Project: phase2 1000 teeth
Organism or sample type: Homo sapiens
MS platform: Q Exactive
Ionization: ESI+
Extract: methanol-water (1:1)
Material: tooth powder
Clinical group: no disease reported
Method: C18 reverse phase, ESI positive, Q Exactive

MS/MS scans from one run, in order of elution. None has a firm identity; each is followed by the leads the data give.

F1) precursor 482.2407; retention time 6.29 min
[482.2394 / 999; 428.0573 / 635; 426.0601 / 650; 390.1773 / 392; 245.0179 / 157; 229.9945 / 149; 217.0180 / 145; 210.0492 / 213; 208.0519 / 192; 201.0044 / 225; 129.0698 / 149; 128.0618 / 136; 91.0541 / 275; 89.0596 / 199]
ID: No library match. No confident formula. By mass alone: 129.0698 C10H9+, 91.0541 C7H7+, 89.0596 C4H9O2+. Commonly read as 91.0541 (benzyl or tropylium), 89.0596 (polyethylene glycol unit), though other structures fit.

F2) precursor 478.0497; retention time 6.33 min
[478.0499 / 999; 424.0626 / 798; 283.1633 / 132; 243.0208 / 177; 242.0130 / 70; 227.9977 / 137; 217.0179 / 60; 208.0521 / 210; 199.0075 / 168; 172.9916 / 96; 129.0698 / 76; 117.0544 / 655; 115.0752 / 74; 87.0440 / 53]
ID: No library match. No confident formula. By mass alone: 129.0698 C10H9+, 117.0544 C5H9O3+, 115.0752 C6H11O2+, 87.0440 C4H7O2+.

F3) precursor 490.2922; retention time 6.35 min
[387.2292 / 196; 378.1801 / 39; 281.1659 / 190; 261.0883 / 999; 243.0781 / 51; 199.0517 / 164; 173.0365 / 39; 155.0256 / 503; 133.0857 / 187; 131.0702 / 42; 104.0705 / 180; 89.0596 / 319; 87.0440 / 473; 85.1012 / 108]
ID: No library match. Formula candidates: C24H45NO7P+ (96% of fragment height). The first would be C24H44NO7P as [M+H]+. If C24H45NO7P+: assigned ions: 387.2292 C20H36O5P+, 261.0883 C11H18O5P+, 243.0781 C11H16O4P+, 199.0517 C9H12O3P+, 131.0702 C6H11O3+, 104.0705 C4H10NO2+, 87.0440 C4H7O2+, 85.1012 C6H13+.

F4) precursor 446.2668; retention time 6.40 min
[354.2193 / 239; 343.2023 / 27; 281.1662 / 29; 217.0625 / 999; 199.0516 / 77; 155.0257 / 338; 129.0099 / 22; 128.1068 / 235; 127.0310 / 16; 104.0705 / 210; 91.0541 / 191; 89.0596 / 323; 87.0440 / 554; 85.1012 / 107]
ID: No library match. No confident formula. By mass alone: 128.1068 C7H14NO+, 104.0705 C4H10NO2+, 91.0541 C7H7+, 89.0596 C4H9O2+, 87.0440 C4H7O2+, 85.1012 C6H13+. Commonly read as 91.0541 (benzyl or tropylium), 89.0596 (polyethylene glycol unit), though other structures fit.

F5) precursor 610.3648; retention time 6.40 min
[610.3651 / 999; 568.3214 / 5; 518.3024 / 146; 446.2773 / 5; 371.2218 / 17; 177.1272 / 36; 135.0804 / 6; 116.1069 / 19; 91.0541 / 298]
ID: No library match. No confident formula. By mass alone: 116.1069 C6H14NO+, 91.0541 C7H7+. Commonly read as 91.0541 (benzyl or tropylium), though other structures fit.

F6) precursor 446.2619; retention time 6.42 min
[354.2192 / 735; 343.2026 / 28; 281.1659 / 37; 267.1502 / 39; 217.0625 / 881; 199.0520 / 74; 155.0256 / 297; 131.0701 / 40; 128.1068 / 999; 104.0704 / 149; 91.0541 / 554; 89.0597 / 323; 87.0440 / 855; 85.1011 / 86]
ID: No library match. Formula candidates: C20H42NNaO6P+ (91% of fragment height). By mass alone: 128.1068 C7H14NO+, 104.0704 C4H10NO2+, 91.0541 C7H7+, 89.0597 C4H9O2+, 87.0440 C4H7O2+, 85.1011 C6H13+. Commonly read as 91.0541 (benzyl or tropylium), 89.0597 (polyethylene glycol unit), though other structures fit.

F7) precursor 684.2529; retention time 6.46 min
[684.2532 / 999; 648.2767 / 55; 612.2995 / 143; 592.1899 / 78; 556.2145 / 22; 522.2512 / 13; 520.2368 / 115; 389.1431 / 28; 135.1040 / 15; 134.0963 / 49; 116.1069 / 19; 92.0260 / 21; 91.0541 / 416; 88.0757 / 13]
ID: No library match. No confident formula. Mass differences fit HCl to 648.2767. By mass alone: 134.0963 C9H12N+, 91.0541 C7H7+. Commonly read as 91.0541 (benzyl or tropylium), though other structures fit.

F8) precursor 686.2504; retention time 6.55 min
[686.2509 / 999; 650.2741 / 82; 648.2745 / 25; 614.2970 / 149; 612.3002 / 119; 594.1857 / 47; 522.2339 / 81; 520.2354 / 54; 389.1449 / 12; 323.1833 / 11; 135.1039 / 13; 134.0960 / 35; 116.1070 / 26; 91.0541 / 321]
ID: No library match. No confident formula. Mass differences fit HCl to 650.2741. By mass alone: 134.0960 C9H12N+, 116.1070 C6H14NO+, 91.0541 C7H7+. Commonly read as 91.0541 (benzyl or tropylium), though other structures fit.
